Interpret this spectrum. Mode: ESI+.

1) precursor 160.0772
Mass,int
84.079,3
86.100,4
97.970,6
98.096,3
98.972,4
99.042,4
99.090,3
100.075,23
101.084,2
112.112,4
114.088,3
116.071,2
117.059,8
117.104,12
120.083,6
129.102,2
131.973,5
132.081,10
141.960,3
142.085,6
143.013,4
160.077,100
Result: Fragments with one fitting formula: 112.112 C7H14N+, 99.090 C5H11N2+, 98.096 C6H12N+. Elutes at 57 s.

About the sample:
Organism or sample type: Mus musculus
MS platform: maXis
Preparation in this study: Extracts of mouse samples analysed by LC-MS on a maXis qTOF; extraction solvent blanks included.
Model: MUP-uPA
Genotype: Rag1 knockout
Dataset: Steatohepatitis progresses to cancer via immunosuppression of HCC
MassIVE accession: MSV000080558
